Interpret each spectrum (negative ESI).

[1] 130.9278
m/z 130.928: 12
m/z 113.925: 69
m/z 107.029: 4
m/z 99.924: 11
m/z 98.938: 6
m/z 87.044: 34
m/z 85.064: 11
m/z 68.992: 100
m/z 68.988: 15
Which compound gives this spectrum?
Reads as inorganic or metal-containing ion. This scan alone may not settle the call. (p = 0.78) The spectrum may be mixed. RT = 1033 s Energy setting: 21.5.

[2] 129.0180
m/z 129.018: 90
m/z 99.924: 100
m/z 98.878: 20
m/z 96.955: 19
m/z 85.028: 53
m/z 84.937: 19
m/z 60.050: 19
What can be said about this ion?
Reads as inorganic or metal-containing ion. (p = 0.80) The spectrum may be mixed. RT = 1034 s Energy setting: 21.5.

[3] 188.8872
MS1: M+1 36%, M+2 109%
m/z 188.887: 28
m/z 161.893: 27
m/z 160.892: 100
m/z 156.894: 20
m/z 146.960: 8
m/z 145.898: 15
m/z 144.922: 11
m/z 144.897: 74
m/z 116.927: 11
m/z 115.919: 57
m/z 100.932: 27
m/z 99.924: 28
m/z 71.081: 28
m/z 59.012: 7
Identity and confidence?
Reads as inorganic or metal-containing ion. (p = 0.80). RT = 1027 s Energy setting: 21.5.

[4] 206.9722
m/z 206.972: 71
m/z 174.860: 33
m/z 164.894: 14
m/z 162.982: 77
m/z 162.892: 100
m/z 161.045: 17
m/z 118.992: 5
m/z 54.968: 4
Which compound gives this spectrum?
Reads as inorganic or metal-containing ion. (p = 0.80) The spectrum may be mixed. RT = 1035 s Energy setting: 21.5.

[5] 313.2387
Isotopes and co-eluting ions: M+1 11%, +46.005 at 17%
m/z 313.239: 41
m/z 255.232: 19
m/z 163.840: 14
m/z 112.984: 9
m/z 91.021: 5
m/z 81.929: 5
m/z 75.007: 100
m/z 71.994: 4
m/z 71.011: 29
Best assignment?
Ion C18H33O4-, likely [M-H]- of C18H34O4; structure open. RT = 1031 s Energy setting: 21.5.

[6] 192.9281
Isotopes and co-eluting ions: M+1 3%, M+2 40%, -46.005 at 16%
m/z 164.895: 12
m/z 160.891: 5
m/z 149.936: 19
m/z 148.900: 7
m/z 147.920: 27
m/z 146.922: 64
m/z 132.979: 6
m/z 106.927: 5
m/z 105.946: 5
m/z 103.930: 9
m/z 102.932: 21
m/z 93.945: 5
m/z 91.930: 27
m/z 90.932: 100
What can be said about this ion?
Reads as inorganic or metal-containing ion. (p = 0.80). RT = 1026 s Energy setting: 21.5.

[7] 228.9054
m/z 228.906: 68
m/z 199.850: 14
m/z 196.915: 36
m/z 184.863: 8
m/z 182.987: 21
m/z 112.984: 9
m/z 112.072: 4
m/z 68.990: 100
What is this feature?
Reads as inorganic or metal-containing ion. (p = 0.80) The spectrum may be mixed. RT = 1036 s Energy setting: 21.5.

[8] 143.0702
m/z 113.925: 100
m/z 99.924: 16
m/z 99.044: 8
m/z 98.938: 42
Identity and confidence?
Reads as inorganic or metal-containing ion. (p = 0.80) The spectrum may be mixed. RT = 1034 s Energy setting: 21.5.

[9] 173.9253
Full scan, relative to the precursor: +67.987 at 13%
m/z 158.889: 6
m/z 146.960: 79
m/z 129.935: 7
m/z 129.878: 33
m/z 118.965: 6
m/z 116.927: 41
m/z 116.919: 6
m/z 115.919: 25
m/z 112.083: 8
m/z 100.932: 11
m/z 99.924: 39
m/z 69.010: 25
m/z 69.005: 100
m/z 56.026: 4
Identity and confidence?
Reads as inorganic or metal-containing ion. (p = 0.80). RT = 1036 s Energy setting: 21.5.

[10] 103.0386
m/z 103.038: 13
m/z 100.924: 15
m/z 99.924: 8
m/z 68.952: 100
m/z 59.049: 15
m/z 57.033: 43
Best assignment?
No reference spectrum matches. No confident formula. Precursor loses CH2O2 to 57.033. The spectrum may be mixed. RT = 1034 s Energy setting: 21.5.

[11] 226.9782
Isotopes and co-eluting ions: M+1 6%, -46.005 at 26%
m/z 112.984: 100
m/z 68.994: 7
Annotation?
Reads as inorganic or metal-containing ion. This scan alone may not settle the call. (p = 0.78). RT = 1027 s Energy setting: 21.5.

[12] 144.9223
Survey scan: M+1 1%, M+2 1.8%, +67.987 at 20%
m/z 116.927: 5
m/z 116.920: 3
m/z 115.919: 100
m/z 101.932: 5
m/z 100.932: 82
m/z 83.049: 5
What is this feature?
Reads as inorganic or metal-containing ion. (p = 0.80). RT = 1026 s Energy setting: 21.5.

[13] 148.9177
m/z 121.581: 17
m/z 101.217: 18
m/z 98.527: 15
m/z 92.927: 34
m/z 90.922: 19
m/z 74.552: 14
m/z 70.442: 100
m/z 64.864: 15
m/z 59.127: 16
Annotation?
Reads as inorganic or metal-containing ion. This scan alone may not settle the call. (p = 0.78) The spectrum may be mixed. RT = 1035 s Energy setting: 21.5.

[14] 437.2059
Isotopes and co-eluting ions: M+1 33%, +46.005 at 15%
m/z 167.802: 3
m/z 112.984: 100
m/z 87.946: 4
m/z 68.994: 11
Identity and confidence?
Tentative composition C23H30N2NaO5-. This ion alone may not settle the call. RT = 1033 s Energy setting: 21.5.

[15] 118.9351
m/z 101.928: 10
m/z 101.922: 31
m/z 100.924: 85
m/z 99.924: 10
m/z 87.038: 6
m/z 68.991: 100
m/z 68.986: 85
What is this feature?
Reads as inorganic or metal-containing ion. This scan alone may not settle the call. (p = 0.78) The spectrum may be mixed. RT = 1028 s Energy setting: 21.5.

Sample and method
Source: Solanum lycopersicum
Instrument: Thermo Q Exactive Plus Orbitrap
Preparation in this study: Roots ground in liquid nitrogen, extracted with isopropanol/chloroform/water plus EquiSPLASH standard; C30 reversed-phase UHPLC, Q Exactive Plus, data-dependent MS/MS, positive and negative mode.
Sample: method: C30 reversed phase, negative mode; treatment: hypoxia (48 h waterlogging); material: roots; extract: isopropanol/chloroform/methanol lipid extraction; strain: Moneymaker
Dataset: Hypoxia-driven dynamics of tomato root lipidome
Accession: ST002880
